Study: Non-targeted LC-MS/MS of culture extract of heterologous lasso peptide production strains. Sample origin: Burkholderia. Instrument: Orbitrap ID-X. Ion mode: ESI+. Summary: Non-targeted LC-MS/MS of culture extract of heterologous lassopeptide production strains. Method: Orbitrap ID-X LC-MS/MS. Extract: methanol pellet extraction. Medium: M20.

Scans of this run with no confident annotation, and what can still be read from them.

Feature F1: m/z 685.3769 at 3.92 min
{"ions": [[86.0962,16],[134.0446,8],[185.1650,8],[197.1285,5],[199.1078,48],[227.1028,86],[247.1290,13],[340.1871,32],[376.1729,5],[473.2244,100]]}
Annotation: Ion formula probably C31H53N6O11+. A better scan would help confirm this.
Peak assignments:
  86.0962 C5H12N+
  134.0446 C4H8NO4+
  185.1650 C10H21N2O+
  197.1285 C10H17N2O2+
  199.1078 C9H15N2O3+
  340.1871 C16H26N3O5+
  473.2244 C20H33N4O9+

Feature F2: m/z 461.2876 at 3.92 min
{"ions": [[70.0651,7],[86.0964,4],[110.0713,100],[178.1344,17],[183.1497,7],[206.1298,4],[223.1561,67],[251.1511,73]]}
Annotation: Small ions: 110.0713 C5H8N3+, 70.0651 C4H8N+. Possible markers: 110.0713 (histidine immonium). Tentative formulas, best first: C23H37N6O4+ (100% of fragment height).

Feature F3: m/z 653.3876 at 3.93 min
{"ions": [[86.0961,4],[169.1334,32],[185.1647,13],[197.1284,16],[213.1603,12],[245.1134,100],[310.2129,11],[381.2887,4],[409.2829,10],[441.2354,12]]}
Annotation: [M+H]+ of C31H52N6O9; a weak lead is CC(C)CC(NC(=O)C(N)C(C)C)C(=O)N1CCCC1C(=O)NC(C(=O)N1CCCC1C(=O)NC(CCC(=O)O)C(=O)O)C(C)C or something close to it.
Peak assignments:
  169.1334 C9H17N2O+
  185.1647 C10H21N2O+
  197.1284 C10H17N2O2+
  213.1603 C11H21N2O2+
  310.2129 C16H28N3O3+
  441.2354 C20H33N4O7+
Structure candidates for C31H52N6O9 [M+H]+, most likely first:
  CC(C)CC(NC(=O)C(N)C(C)C)C(=O)N1CCCC1C(=O)NC(C(=O)N1CCCC1C(=O)NC(CCC(=O)O)C(=O)O)C(C)C 0.56
  not listed 0.44

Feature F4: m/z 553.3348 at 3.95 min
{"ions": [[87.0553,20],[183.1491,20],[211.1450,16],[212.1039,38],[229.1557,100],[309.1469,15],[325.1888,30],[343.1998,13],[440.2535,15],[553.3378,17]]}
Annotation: Likely formula C26H44N6O7 ([M+H]+, ion C26H45N6O7+).
Peak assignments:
  87.0553 C3H7N2O+
  183.1491 C10H19N2O+
  211.1450 C11H19N2O2+
  325.1888 C17H27NO5+•
  440.2535 C25H34N3O4+
  553.3378 C26H45N6O7+ (precursor)

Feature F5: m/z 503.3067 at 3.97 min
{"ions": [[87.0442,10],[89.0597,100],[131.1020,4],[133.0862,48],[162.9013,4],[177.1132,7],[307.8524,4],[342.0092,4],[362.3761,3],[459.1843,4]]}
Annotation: [M+H]+ of C22H46O12, probably undecaethylene glycol, OCCOCCOCCOCCOCCOCCOCCOCCOCCOCCOCCO. Likely class: Organooxygen compounds.
Peak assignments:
  87.0442 C4H7O2+
  89.0597 C4H9O2+ (piece *CCOCCO)
  133.0862 C6H13O3+ (piece *CCOCCOCCO)
Structure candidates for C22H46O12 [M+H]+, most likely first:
  undecaethylene glycol, OCCOCCOCCOCCOCCOCCOCCOCCOCCOCCOCCO 0.86
  not listed 0.14

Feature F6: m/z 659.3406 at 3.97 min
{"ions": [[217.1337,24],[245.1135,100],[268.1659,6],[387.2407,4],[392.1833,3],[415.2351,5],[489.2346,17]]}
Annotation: Likely CC(NC(=O)C(N)C(C)C)C(=O)N1CCCC1C(=O)NC(Cc1ccccc1)C(=O)N1CCCC1C(=O)NC(CCC(=O)O)C(=O)O or a close isomer (C32H46N6O9, [M+H]+).
Peak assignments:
  217.1337 C13H17N2O+
  268.1659 C13H22N3O3+
  489.2346 C24H33N4O7+
Structure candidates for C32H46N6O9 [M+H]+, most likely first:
  CC(NC(=O)C(N)C(C)C)C(=O)N1CCCC1C(=O)NC(Cc1ccccc1)C(=O)N1CCCC1C(=O)NC(CCC(=O)O)C(=O)O 0.79
  not listed 0.21

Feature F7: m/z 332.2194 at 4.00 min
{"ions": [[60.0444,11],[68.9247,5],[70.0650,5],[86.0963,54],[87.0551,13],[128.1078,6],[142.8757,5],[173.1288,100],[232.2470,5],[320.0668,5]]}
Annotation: [M+H]+ of C15H29N3O5; a weak lead is Ser-Ile-Leu, CCC(C)C(NC(=O)C(N)CO)C(=O)NC(CC(C)C)C(=O)O or something close to it.
Peak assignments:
  60.0444 C2H6NO+
  70.0650 C4H8N+
  86.0963 C5H12N+
  87.0551 C3H7N2O+
  128.1078 C7H14NO+
  173.1288 C8H17N2O2+
Structure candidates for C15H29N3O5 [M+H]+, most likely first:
  Ser-Ile-Ile, CCC(C)C(NC(=O)C(NC(=O)C(N)CO)C(C)CC)C(=O)O 0.16
  Ser-Ile-Leu, CCC(C)C(NC(=O)C(N)CO)C(=O)NC(CC(C)C)C(=O)O 0.10
  Ser-Leu-Leu, CC(C)CC(NC(=O)C(CC(C)C)NC(=O)C(N)CO)C(=O)O 0.04
  Ser-Leu-Ile, CCC(C)C(NC(=O)C(CC(C)C)NC(=O)C(N)CO)C(=O)O 0.04
  not listed 0.66

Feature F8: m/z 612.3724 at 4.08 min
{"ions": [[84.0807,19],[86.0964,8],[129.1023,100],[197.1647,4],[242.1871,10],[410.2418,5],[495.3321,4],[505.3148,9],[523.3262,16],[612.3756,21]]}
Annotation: Ion formula probably C28H50N7O8+. Another ion of the same compound would help confirm this.
Peak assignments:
  84.0807 C5H10N+
  86.0964 C5H12N+
  129.1023 C6H13N2O+
  197.1647 C11H21N2O+
  242.1871 C12H24N3O2+
  612.3756 C28H50N7O8+ (precursor)

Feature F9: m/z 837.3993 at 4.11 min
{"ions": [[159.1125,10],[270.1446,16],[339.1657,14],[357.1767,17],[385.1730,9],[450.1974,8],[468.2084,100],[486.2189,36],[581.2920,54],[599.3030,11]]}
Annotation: Ion formula probably C35H58N8NaO14+. Another ion of the same compound would help confirm this.
Peak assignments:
  159.1125 C7H15N2O2+

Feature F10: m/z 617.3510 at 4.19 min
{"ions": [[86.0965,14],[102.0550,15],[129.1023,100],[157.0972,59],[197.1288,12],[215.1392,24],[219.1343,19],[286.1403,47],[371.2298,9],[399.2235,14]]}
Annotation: Likely formula C27H48N6O10 ([M+H]+, ion C27H49N6O10+).
Peak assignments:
  86.0965 C5H12N+
  102.0550 C4H8NO2+
  129.1023 C6H13N2O+
  157.0972 C7H13N2O2+
  197.1288 C10H17N2O2+
  215.1392 C10H19N2O3+
  286.1403 C12H20N3O5+
  371.2298 C17H31N4O5+
Structure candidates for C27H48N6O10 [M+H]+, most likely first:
  CCC(N)C(=O)NC(C)C(=O)NC(CCC(=O)O)C(=O)NC(C(=O)NC(CO)C(=O)NC(C(=O)O)C(C)CC)C(C)CC (in silico) 0.10
  CCC(C)C(N)C(=O)NC(CCC(=O)O)C(=O)NC(CCCCN)C(=O)NC(CC(C)C)C(=O)NC(CC(=O)O)C(=O)O (in silico) 0.04
  CCC(C)C(NC(=O)C(N)CCCCN)C(=O)NC(CC(C)C)C(=O)NC(CCC(=O)O)C(=O)NC(CC(=O)O)C(=O)O 0.03
  not listed 0.83

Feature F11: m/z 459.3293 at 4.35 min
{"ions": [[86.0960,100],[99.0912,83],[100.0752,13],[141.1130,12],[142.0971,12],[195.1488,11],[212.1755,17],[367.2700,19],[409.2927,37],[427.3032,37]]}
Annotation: Losses from the precursor: CH4O to 427.3032. Small ions: 142.0971 C6H12N3O+, 141.1130 C6H13N4+, 99.0912 C5H11N2+, 86.0960 C5H12N+. Possible markers: 86.0960 (leucine or isoleucine immonium). Tentative formulas, best first: C21H43N6O5+ (100% of fragment height).

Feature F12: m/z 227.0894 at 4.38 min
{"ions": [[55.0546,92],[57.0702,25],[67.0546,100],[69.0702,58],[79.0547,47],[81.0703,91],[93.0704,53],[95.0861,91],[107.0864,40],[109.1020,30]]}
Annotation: Tentative formulas, best first: C15H15S+ (66% of fragment height); C9H16NaO5+ (80% of fragment height). Assuming C15H15S+: fragment formulas: 107.0864 C8H11+, 95.0861 C7H11+, 93.0704 C7H9+, 81.0703 C6H9+, 79.0547 C6H7+, 69.0702 C5H9+, 67.0546 C5H7+, 57.0702 C4H9+, 55.0546 C4H7+.

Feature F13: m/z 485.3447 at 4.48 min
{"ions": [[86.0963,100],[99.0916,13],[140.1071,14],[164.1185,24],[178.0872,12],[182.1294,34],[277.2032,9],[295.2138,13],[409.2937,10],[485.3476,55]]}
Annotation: Small ions: 140.1071 C8H14NO+, 99.0916 C5H11N2+, 86.0963 C5H12N+. Possible markers: 86.0963 (leucine or isoleucine immonium). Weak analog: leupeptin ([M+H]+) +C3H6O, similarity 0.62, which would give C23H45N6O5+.

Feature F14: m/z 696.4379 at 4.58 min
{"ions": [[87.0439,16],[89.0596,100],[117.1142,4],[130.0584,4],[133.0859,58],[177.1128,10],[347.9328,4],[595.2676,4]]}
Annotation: [M+NH4]+ of C30H62O16, probably HO-PEG15-OH, OCCOCCOCCOCCOCCOCCOCCOCCOCCOCCOCCOCCOCCOCCOCCO.
Peak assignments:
  87.0439 C4H7O2+
  89.0596 C4H9O2+ (piece *CCOCCO)
  133.0859 C6H13O3+ (piece *CCOCCOCCO)
  177.1128 C8H17O4+ (piece *CCOCCOCCOCCO)
Structure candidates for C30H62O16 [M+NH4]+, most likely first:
  HO-PEG15-OH, OCCOCCOCCOCCOCCOCCOCCOCCOCCOCCOCCOCCOCCOCCOCCO 0.89
  not listed 0.11

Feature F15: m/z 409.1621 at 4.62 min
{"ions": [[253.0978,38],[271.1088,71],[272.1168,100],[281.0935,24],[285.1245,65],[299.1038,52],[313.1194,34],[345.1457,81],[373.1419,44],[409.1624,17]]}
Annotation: Losses from the precursor: CH2O2 + H2O to 345.1457.

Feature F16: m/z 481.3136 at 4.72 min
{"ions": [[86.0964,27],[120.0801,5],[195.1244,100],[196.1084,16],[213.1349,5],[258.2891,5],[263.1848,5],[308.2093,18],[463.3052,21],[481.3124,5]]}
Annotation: Small ions: 86.0964 C5H12N+. Possible markers: 86.0964 (leucine or isoleucine immonium).

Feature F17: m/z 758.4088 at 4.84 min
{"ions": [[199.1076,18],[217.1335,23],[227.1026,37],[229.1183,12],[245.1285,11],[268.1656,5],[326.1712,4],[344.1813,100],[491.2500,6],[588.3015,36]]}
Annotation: Likely formula C37H55N7O10 ([M+H]+, ion C37H56N7O10+).
Peak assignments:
  199.1076 C9H15N2O3+
  217.1335 C13H17N2O+
  227.1026 C10H15N2O4+
  229.1183 C10H17N2O4+
  245.1285 C14H17N2O2+
  268.1656 C13H22N3O3+
  491.2500 C24H35N4O7+
  588.3015 C29H42N5O8+
Structure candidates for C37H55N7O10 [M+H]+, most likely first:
  CC(NC(=O)C(N)C(C)C)C(=O)N1CCCC1C(=O)NC(Cc1ccccc1)C(=O)N1CCCC1C(=O)NC(CCC(=O)O)C(=O)NC(C(=O)O)C(C)C (in silico) 0.22
  not listed 0.78

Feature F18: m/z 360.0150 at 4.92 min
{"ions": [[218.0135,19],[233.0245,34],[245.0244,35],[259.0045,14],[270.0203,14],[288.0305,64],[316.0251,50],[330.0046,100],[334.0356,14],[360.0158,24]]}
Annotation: Losses from the precursor: CH2O to 330.0046, CO2 to 316.0251. Tentative formulas, best first: C13H12Cl2N3O5+ (93% of fragment height).

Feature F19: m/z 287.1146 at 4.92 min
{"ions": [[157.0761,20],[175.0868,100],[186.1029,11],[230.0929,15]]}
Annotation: Likely formula C14H14N4O3 ([M+H]+, ion C14H15N4O3+). A better scan would help confirm this.
Peak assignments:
  157.0761 C10H9N2+
  175.0868 C10H11N2O+
  186.1029 C11H12N3+
  230.0929 C12H12N3O2+ loss of C2H3NO
Structure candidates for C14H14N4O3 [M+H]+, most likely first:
  10-(methoxymethyl)-7,8-dimethylbenzo[g]pteridine-2,4-dione, COCn1c2nc(=O)[nH]c(=O)c-2nc2cc(C)c(C)cc21 0.26
  10-(2-hydroxyethyl)-7,8-dimethylbenzo[g]pteridine-2,4-dione, Cc1cc2nc3c(=O)[nH]c(=O)nc-3n(CCO)c2cc1C 0.07
  COCn1c(=O)nc(O)c2nc3cc(C)c(C)cc3nc21 (in silico) 0.04
  not listed 0.63

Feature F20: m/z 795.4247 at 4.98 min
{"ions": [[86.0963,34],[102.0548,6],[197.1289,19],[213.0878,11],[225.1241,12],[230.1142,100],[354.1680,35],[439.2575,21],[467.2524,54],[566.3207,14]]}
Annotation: Likely formula C36H58N8O12 ([M+H]+, ion C36H59N8O12+).
Peak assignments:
  86.0963 C5H12N+
  102.0548 C4H8NO2+
  197.1289 C10H17N2O2+
  225.1241 C11H17N2O3+
  354.1680 C17H20N7O2+

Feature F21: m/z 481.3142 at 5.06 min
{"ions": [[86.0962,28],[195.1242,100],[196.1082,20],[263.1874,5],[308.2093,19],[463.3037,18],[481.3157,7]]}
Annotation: Ion formula probably C23H41N6O5+. Another ion of the same compound would help confirm this.
Peak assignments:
  86.0962 C5H12N+
  195.1242 C9H15N4O+
  196.1082 C9H14N3O2+
  263.1874 C14H23N4O+
  463.3037 C23H39N6O4+ loss of H2O
  481.3157 C23H41N6O5+ (precursor)

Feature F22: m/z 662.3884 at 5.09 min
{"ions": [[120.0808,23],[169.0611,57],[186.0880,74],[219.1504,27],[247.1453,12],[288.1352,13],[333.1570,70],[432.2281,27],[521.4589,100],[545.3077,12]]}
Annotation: Ion formula probably C32H52N7O8+.
Peak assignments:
  120.0808 C8H10N+
  169.0611 C7H9N2O3+
  186.0880 C7H12N3O3+
  545.3077 C27H41N6O6+
Structure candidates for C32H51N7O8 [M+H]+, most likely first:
  CCC(C)C(NC(=O)C(NC(=O)C(NC(=O)C(CCC(N)=O)NC(=O)CNC(=O)C(N)Cc1ccccc1)C(C)C)C(C)C)C(=O)O (in silico) 0.08
  CCC(C)C(N)C(=O)NC(Cc1ccccc1)C(=O)NCC(=O)NC(CCC(N)=O)C(=O)NC(C(=O)NC(C(=O)O)C(C)C)C(C)C (in silico) 0.03
  not listed 0.89

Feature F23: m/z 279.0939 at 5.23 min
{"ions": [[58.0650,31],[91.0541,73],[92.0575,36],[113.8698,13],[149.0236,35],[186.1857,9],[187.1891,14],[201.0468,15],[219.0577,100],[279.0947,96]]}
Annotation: Ion formula C18H16OP+; adduct and structure open. Some main peaks are unassigned, so the spectrum may be mixed.

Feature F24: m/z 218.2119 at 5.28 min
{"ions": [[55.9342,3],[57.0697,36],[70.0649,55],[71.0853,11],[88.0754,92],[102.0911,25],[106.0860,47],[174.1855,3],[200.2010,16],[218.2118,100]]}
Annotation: Tentatively 2-[2-hydroxyethyl(octyl)amino]ethanol, CCCCCCCCN(CCO)CCO (C12H27NO2, [M+H]+).
Peak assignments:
  57.0697 C4H9+
  70.0649 C4H8N+
  71.0853 C5H11+
  88.0754 C4H10NO+
  102.0911 C5H12NO+
  106.0860 C4H12NO2+
  200.2010 C12H26NO+ loss of H2O
  218.2118 C12H28NO2+ (precursor)
Structure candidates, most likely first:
  2-[2-hydroxyethyl(octyl)amino]ethanol, CCCCCCCCN(CCO)CCO as [M+H]+ 0.60
  Dodecanoic acid, CCCCCCCCCCCC(=O)O as [M+NH4]+ 0.07
  not listed 0.33

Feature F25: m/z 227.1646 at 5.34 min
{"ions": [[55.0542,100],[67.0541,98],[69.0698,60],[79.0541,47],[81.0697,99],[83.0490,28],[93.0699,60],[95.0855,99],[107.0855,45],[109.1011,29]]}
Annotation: Likely formula C13H22O3 ([M+H]+, ion C13H23O3+).
Peak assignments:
  55.0542 C4H7+
  67.0541 C5H7+
  69.0698 C5H9+
  79.0541 C6H7+
  81.0697 C6H9+
  83.0490 C5H7O+
  93.0699 C7H9+
  95.0855 C7H11+
  107.0855 C8H11+
  109.1011 C8H13+

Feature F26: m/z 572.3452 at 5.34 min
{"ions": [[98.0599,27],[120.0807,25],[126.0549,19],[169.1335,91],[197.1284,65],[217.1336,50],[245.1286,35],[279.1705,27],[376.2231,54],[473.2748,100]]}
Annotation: [M+H]+ of C30H45N5O6; a weak lead is CC(C)CC(NC(=O)C(Cc1ccccc1)NC(=O)C1CCCN1C(=O)C1CCCN1C(=O)C(N)C(C)C)C(=O)O or something close to it. Likely class: Polypeptides.
Peak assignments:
  98.0599 C5H8NO+
  120.0807 C8H10N+
  126.0549 C6H8NO2+
  169.1335 C9H17N2O+
  197.1284 C10H17N2O2+
  217.1336 C13H17N2O+
  245.1286 C14H17N2O2+
  279.1705 C15H23N2O3+
  376.2231 C20H30N3O4+
  473.2748 C25H37N4O5+ loss of C5H9NO
Structure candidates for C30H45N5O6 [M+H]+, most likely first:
  CC(C)CC(NC(=O)C(Cc1ccccc1)NC(=O)C1CCCN1C(=O)C1CCCN1C(=O)C(N)C(C)C)C(=O)O 0.57
  CCC(C)C(NC(=O)C(Cc1ccccc1)NC(=O)C1CCCN1C(=O)C1CCCN1C(=O)C(N)C(C)C)C(=O)O (in silico) 0.05
  not listed 0.38

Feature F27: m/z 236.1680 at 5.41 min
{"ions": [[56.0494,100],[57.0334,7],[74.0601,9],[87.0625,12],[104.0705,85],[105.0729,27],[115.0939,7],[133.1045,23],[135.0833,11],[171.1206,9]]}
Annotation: Tentative formulas, best first: C11H26NO2S+ (83% of fragment height). Top candidate: [M+H]+ of C11H25NO2S. Assuming C11H26NO2S+: fragments: 171.1206 C10H19S+, 135.0833 C6H15OS+, 133.1045 C7H17S+, 104.0705 C4H10NO2+, 74.0601 C3H8NO+, 57.0334 C3H5O+, 56.0494 C3H6N+.

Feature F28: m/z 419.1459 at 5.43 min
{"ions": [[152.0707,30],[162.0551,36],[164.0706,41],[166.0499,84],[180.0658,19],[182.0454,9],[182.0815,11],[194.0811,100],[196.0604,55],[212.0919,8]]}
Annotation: Ion formula probably C20H23N2O8+.
Peak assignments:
  152.0707 C8H10NO2+
  162.0551 C9H8NO2+
  164.0706 C9H10NO2+
  166.0499 C8H8NO3+
  180.0658 C9H10NO3+
  182.0454 C8H8NO4+
  182.0815 C9H12NO3+
  194.0811 C10H12NO3+
  196.0604 C9H10NO4+
  212.0919 C10H14NO4+
Structure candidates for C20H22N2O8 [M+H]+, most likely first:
  O=C(O)CCCN1C(=O)C2C3C=CC(C2C1=O)C1C(=O)N(CCCC(=O)O)C(=O)C31 0.46
  not listed 0.54

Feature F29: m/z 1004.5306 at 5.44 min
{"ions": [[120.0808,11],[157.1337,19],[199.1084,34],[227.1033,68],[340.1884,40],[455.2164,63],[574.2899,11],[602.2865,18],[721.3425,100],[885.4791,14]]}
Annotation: Small ions: 157.1337 C8H17N2O+, 120.0808 C8H10N+.

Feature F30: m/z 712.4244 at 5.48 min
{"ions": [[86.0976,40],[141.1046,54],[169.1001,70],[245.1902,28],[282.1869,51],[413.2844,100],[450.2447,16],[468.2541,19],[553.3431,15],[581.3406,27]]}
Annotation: Ion formula probably C33H58N7O10+.
Peak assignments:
  245.1902 C17H25O+
  553.3431 C24H49N4O10+
  581.3406 C30H49N2O9+

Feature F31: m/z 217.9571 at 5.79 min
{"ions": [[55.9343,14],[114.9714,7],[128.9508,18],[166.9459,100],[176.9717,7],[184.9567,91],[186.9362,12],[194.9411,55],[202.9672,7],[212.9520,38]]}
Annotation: Likely inorganic or metal-containing ion.

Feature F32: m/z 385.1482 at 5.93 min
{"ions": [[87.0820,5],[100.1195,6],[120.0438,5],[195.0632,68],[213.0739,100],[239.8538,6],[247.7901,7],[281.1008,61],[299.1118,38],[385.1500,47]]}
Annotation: [M+Na]+ of C16H26O9, probably CC(O)CC(=O)OC(C)CC(=O)OC(C)CC(=O)OC(C)CC(=O)O.
Peak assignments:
  195.0632 C8H12NaO4+
  213.0739 C8H14NaO5+
  299.1118 C14H19O7+ loss of C2H7NaO2
  385.1500 C16H26NaO9+ (precursor)
Structure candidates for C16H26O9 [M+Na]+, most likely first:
  CC(O)CC(=O)OC(C)CC(=O)OC(C)CC(=O)OC(C)CC(=O)O 0.78
  not listed 0.22

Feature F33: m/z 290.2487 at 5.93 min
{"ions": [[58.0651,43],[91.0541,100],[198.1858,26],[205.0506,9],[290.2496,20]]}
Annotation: Likely formula C19H32NO ([M]+, ion C19H32NO+).
Peak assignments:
  58.0651 C3H8N+
  91.0541 C7H7+
  198.1858 C12H24NO+ loss of C7H8
  290.2496 C19H32NO+ (precursor)
Structure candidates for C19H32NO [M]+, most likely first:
  CC(=O)CCCCCCCC[N+](C)(C)Cc1ccccc1 (in silico) 0.23
  not listed 0.77

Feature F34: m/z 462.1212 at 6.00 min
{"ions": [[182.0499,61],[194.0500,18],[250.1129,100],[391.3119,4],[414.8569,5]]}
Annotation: [M+H]+ of C16H24N5O7PS, probably 2-methylthio-N(6)-dimethylallyladenine 5'-monophosphate, CSc1nc(NCC=C(C)C)c2ncn(C3OC(COP(=O)(O)O)C(O)C3O)c2n1.
Peak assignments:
  182.0499 C6H8N5S+
  194.0500 C7H8N5S+
Structure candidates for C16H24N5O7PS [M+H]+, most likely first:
  2-methylthio-N(6)-dimethylallyladenine 5'-monophosphate, CSc1nc(NCC=C(C)C)c2ncn(C3OC(COP(=O)(O)O)C(O)C3O)c2n1 0.76
  not listed 0.24
